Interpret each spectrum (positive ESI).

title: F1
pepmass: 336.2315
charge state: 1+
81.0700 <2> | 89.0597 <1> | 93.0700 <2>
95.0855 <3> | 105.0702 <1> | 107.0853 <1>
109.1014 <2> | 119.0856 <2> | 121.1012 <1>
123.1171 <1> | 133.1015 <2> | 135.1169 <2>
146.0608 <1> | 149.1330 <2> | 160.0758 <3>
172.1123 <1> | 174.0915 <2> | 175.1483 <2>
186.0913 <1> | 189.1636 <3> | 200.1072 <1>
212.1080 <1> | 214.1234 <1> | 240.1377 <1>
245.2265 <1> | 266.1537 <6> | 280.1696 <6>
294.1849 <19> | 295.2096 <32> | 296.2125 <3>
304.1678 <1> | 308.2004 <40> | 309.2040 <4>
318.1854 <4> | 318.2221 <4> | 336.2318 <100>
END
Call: Best ion formula, uncertain: C23H30NO+. (p = 0.86). Eluted at 4.5 min.
Peak assignments: m/z 81.0700 C6H9+ | m/z 93.0700 C7H9+ | m/z 95.0855 C7H11+ | m/z 109.1014 C8H13+ | m/z 133.1015 C10H13+ | m/z 135.1169 C10H15+ | m/z 160.0758 C10H10NO+ (C13H20 lost) | m/z 174.0915 C11H12NO+ (C12H18 lost) | m/z 175.1483 C13H19+ (C10H11NO lost) | m/z 189.1636 C14H21+ (C9H9NO lost) | m/z 266.1537 C18H20NO+ (C5H10 lost) | m/z 280.1696 C19H22NO+ (C4H8 lost) | m/z 294.1849 C20H24NO+ (C3H6 lost) | m/z 308.2004 C21H26NO+ (C2H4 lost) | m/z 318.2221 C23H28N+ (H2O lost) | m/z 336.2318 precursor

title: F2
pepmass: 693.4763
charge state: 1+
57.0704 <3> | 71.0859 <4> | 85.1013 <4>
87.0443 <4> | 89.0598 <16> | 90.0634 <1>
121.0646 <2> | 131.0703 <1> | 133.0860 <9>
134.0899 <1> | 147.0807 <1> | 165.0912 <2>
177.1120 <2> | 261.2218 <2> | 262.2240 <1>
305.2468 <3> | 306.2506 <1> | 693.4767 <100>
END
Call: Small ions: 89.0598 C4H9O2+, 87.0443 C4H7O2+, 85.1013 C6H13+, 71.0859 C5H11+, 57.0704 C4H9+. Commonly read as 89.0598 (polyethylene glycol unit), though other structures fit. Candidate ion formulas, none certain: C36H69O12+ (87% of fragment height). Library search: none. Eluted at 4.9 min.

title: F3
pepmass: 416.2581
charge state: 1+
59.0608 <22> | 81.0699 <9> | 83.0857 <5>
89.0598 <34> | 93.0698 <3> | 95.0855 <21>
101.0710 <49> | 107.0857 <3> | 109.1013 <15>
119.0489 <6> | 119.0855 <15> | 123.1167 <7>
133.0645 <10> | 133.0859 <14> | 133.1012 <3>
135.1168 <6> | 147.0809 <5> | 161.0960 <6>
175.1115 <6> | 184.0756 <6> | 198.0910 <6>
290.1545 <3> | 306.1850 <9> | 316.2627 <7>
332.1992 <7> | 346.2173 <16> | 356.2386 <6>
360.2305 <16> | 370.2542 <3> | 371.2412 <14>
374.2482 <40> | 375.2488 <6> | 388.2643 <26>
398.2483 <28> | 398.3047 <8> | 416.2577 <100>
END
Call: Precursor loses H2O to 398.2483, CO to 388.2643, C2H2O to 374.2482, C2H4O2 to 356.2386. Small ions: 135.1168 C10H15+, 133.1012 C10H13+, 123.1167 C9H15+, 119.0855 C9H11+, 109.1013 C8H13+, 107.0857 C8H11+, 101.0710 C4H9N2O+, 95.0855 C7H11+, 93.0698 C7H9+, 89.0598 C4H9O2+, 83.0857 C6H11+, 81.0699 C6H9+, 59.0608 C2H7N2+. Commonly read as 89.0598 (polyethylene glycol unit), though other structures fit. Candidate ion formulas, none certain: C20H38N3O4S+ (92% of fragment height). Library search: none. Eluted at 5.1 min.

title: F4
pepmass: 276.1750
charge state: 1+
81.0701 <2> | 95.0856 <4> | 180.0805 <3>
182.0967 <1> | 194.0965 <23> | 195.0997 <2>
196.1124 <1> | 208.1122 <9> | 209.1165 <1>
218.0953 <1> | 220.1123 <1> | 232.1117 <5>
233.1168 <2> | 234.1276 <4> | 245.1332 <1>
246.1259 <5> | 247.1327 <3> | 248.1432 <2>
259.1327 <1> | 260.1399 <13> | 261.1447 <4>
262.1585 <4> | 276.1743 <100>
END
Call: Best ion formula, uncertain: C20H22N+. (p = 0.79). Eluted at 5.2 min.
Peak assignments: m/z 81.0701 C6H9+ (C14H13N lost) | m/z 95.0856 C7H11+ (C13H11N lost) | m/z 180.0805 C13H10N+ (C7H12 lost) | m/z 194.0965 C14H12N+ (C6H10 lost) | m/z 196.1124 C14H14N+ (C6H8 lost) | m/z 208.1122 C15H14N+ (C5H8 lost) | m/z 220.1123 C16H14N+ (C4H8 lost) | m/z 232.1117 C17H14N+ (C3H8 lost) | m/z 234.1276 C17H16N+ (C3H6 lost) | m/z 245.1332 C19H17+ (CH5N lost) | m/z 248.1432 C18H18N+ (C2H4 lost) | m/z 262.1585 C19H20N+ (CH2 lost) | m/z 276.1743 precursor
Candidates for C20H21N [M+H]+, with the chance of each: 13% C=C(C=CC(C)=CC)c1cccc(-c2cncc(C)c2)c1 | 3% CC=CC(=CC)c1cccc(-c2cc(C3CC3)ccn2)c1 | 84% other

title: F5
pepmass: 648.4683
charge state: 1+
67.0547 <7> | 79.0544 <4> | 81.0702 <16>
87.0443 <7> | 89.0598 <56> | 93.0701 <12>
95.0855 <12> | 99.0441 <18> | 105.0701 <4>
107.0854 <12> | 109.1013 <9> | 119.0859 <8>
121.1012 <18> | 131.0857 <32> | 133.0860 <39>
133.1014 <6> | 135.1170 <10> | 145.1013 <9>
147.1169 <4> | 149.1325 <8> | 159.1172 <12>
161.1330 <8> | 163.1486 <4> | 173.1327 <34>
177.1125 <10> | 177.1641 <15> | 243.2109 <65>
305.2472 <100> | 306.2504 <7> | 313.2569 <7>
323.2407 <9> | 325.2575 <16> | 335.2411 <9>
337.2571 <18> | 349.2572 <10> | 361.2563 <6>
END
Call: Candidate ion formulas, none certain: C34H66NO10+ (96% of fragment height). If right, neutral C34H62O10, [M+NH4]+. Assuming C34H66NO10+: fragments: 349.2572 C18H37O6+, 337.2571 C17H37O6+, 335.2411 C17H35O6+, 305.2472 C20H33O2+, 243.2109 C18H27+, 177.1641 C13H21+, 173.1327 C13H17+, 161.1330 C12H17+, 159.1172 C12H15+, 149.1325 C11H17+, 145.1013 C11H13+, 135.1170 C10H15+, 133.1014 C10H13+, 131.0857 C10H11+, 121.1012 C9H13+, 119.0859 C9H11+, 109.1013 C8H13+, 107.0854 C8H11+, 99.0441 C5H7O2+, 95.0855 C7H11+, 93.0701 C7H9+, 87.0443 C4H7O2+, 81.0702 C6H9+, 67.0547 C5H7+. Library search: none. Eluted at 5.2 min.

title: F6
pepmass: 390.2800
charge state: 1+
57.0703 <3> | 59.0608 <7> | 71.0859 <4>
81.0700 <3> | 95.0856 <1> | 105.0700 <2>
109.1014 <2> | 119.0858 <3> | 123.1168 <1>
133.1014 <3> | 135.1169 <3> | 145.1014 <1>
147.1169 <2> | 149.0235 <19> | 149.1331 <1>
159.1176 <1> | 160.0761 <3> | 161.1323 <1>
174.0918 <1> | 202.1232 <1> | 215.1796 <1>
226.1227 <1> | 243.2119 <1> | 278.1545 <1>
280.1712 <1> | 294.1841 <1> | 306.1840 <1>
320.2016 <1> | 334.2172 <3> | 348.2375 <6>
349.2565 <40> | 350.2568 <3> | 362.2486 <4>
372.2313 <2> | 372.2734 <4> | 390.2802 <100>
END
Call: Precursor loses C2H4 to 362.2486. Small ions: 135.1169 C10H15+, 133.1014 C10H13+, 119.0858 C9H11+, 81.0700 C6H9+, 71.0859 C5H11+, 59.0608 C2H7N2+, 57.0703 C4H9+. No confident formula. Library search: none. Eluted at 5.3 min.

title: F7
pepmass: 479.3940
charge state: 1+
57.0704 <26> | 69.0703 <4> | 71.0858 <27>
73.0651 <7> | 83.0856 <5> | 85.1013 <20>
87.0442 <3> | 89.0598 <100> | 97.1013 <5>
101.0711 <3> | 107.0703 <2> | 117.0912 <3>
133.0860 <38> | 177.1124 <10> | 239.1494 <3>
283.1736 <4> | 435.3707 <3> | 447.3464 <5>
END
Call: Tentatively 3,6,9,12,15,18-Hexaoxadotriacontan-1-ol, CCCCCCCCCCCCCCOCCOCCOCCOCCOCCOCCO or a related isomer (C26H54O7, [M+H]+). (p = 0.67). Eluted at 5.4 min.
Peak assignments: m/z 57.0704 C4H9+ | m/z 69.0703 C5H9+ | m/z 71.0858 C5H11+ | m/z 73.0651 C4H9O+ | m/z 83.0856 C6H11+ | m/z 85.1013 C6H13+ | m/z 97.1013 C7H13+
Candidates for C26H54O7 [M+H]+, with the chance of each: 67% 3,6,9,12,15,18-Hexaoxadotriacontan-1-ol, CCCCCCCCCCCCCCOCCOCCOCCOCCOCCOCCO | 33% other

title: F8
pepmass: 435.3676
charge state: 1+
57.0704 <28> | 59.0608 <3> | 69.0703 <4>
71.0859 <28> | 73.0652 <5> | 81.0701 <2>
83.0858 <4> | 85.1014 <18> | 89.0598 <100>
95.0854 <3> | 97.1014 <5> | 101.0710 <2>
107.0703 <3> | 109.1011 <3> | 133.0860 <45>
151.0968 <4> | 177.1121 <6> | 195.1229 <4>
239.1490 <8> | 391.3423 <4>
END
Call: Tentatively CCCCCCCCCCCCCCOCCOCCOCCOCCOCCO or a related isomer (C24H50O6, [M+H]+). Class: Organooxygen compounds. (p = 0.54). Eluted at 5.5 min.
Peak assignments: m/z 57.0704 C4H9+ | m/z 71.0859 C5H11+ | m/z 73.0652 C4H9O+ | m/z 85.1014 C6H13+ | m/z 97.1014 C7H13+ | m/z 151.0968 C6H15O4+ | m/z 195.1229 C8H19O5+ | m/z 239.1490 C10H23O6+ (C14H28 lost)
Candidates for C24H50O6 [M+H]+, with the chance of each: 54% CCCCCCCCCCCCCCOCCOCCOCCOCCOCCO | 46% other

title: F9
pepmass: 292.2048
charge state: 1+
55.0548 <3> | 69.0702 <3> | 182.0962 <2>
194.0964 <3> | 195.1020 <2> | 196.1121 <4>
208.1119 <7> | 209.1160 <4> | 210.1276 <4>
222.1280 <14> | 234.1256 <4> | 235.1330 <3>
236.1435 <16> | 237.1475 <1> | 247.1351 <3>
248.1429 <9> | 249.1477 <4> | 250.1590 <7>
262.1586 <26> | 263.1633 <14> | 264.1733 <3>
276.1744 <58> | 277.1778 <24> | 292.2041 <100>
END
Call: Precursor loses C3H6 to 250.1590, C4H8 to 236.1435. Small ions: 55.0548 C4H7+. No confident formula. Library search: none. Eluted at 5.5 min.

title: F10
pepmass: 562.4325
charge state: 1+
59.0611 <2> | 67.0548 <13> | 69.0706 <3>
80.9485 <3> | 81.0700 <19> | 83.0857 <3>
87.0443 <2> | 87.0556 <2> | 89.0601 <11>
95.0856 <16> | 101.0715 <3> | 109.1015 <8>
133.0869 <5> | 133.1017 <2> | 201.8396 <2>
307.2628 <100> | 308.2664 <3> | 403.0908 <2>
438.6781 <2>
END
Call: Tentatively CCCCCC=CCC=CCCCCCCCC(=O)OCCOCCOCCOCCOCCOCCO or a related isomer (C30H56O8, [M+NH4]+). Class: Fatty Acyls. (p = 0.62). Eluted at 5.5 min.
Peak assignments: m/z 67.0548 C5H7+ | m/z 81.0700 C6H9+ | m/z 95.0856 C7H11+ | m/z 109.1015 C8H13+ | m/z 307.2628 C20H35O2+
Candidates for C30H56O8 [M+NH4]+, with the chance of each: 62% CCCCCC=CCC=CCCCCCCCC(=O)OCCOCCOCCOCCOCCOCCO | 38% other

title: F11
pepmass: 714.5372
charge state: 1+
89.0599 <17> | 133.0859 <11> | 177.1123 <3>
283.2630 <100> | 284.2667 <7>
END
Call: [M+NH4]+ of C36H72O12; probably CCCCCCCCCCCCCCCC(=O)OCCOCCOCCOCCOCCOCCOCCOCCOCCOCCO or a near isomer. Class: Fatty Acyls. (p = 0.74). Eluted at 5.6 min.
Peak assignments: m/z 89.0599 C4H9O2+ | m/z 133.0859 C6H13O3+ | m/z 283.2630 C18H35O2+
Candidates for C36H72O12 [M+NH4]+, with the chance of each: 74% CCCCCCCCCCCCCCCC(=O)OCCOCCOCCOCCOCCOCCOCCOCCOCCOCCO | 26% other

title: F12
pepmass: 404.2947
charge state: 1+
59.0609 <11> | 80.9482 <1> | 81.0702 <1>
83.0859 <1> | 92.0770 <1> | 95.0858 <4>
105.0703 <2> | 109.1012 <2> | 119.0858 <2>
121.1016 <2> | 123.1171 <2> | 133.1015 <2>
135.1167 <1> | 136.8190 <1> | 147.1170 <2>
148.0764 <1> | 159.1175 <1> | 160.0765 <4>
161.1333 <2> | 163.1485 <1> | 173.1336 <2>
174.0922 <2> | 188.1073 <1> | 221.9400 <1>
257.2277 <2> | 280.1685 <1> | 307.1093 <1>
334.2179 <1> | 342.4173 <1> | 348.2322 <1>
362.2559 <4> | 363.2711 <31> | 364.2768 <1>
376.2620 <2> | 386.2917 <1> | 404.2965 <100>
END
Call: Small ions: 173.1336 C13H17+, 161.1333 C12H17+, 147.1170 C11H15+, 133.1015 C10H13+, 121.1016 C9H13+, 119.0858 C9H11+, 109.1012 C8H13+, 105.0703 C8H9+, 95.0858 C7H11+, 59.0609 C2H7N2+. No confident formula. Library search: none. Eluted at 5.6 min.

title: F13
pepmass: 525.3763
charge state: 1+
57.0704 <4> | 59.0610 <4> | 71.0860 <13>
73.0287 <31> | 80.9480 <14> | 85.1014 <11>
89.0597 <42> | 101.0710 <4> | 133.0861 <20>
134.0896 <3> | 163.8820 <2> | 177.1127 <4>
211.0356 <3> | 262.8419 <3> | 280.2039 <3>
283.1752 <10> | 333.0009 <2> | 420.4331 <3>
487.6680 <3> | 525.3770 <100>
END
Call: Small ions: 101.0710 C4H9N2O+, 89.0597 C4H9O2+, 85.1014 C6H13+, 73.0287 C3H5O2+, 71.0860 C5H11+, 59.0610 C2H7N2+, 57.0704 C4H9+. Commonly read as 89.0597 (polyethylene glycol unit), though other structures fit. No confident formula. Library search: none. Eluted at 5.7 min.

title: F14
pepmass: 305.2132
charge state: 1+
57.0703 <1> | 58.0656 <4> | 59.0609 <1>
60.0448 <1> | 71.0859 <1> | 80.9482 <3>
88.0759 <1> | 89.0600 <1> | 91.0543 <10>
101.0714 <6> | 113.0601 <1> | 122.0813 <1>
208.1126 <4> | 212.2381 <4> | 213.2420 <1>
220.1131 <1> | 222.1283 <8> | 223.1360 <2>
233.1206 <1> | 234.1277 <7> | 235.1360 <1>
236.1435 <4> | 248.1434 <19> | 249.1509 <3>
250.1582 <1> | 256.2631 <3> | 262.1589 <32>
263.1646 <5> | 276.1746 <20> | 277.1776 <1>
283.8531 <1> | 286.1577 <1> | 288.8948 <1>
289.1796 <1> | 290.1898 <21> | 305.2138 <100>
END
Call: Small ions: 101.0714 C4H9N2O+, 91.0543 C7H7+, 58.0656 C3H8N+. Commonly read as 91.0543 (benzyl or tropylium), though other structures fit. No confident formula. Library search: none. Eluted at 5.7 min.

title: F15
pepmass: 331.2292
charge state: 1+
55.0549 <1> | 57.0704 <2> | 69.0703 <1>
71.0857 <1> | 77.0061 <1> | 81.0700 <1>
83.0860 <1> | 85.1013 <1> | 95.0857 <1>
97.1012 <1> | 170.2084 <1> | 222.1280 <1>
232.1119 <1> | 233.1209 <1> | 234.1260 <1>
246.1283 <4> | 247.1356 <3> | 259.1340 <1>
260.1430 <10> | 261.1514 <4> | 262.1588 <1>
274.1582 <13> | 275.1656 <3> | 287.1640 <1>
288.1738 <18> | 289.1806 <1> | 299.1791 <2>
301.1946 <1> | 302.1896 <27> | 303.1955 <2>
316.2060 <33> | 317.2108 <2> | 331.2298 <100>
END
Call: Small ions: 57.0704 C4H9+. Candidate ion formulas, none certain: C18H35O3S+ (73% of fragment height). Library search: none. Eluted at 5.9 min.

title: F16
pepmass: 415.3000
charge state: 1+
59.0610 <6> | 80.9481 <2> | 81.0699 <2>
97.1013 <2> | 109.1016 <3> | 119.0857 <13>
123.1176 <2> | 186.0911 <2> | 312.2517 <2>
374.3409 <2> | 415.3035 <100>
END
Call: Small ions: 123.1176 C9H15+, 119.0857 C9H11+, 109.1016 C8H13+, 97.1013 C7H13+, 81.0699 C6H9+, 59.0610 C2H7N2+. No confident formula. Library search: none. Eluted at 5.9 min.

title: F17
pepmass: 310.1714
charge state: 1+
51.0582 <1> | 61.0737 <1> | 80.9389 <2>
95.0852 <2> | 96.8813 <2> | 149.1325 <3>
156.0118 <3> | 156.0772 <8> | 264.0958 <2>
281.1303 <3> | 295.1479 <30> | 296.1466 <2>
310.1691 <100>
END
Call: Small ions: 95.0852 C7H11+. No confident formula. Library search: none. Eluted at 6.0 min.

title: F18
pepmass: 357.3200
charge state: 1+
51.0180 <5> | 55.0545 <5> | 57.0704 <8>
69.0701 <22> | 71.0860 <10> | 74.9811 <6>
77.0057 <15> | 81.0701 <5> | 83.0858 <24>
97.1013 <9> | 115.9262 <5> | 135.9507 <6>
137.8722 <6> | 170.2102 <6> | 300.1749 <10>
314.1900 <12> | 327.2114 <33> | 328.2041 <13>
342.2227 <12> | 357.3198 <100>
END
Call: Small ions: 97.1013 C7H13+, 83.0858 C6H11+, 81.0701 C6H9+, 71.0860 C5H11+, 69.0701 C5H9+, 57.0704 C4H9+, 55.0545 C4H7+. No confident formula. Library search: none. Eluted at 6.1 min.

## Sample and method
Source given for the study: environmental samples
Instrument: Q Exactive
Preparation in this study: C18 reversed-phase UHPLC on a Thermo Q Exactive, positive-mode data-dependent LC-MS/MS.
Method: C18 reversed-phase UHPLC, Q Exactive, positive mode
Study: EMP 500 Metabolomics
Tags: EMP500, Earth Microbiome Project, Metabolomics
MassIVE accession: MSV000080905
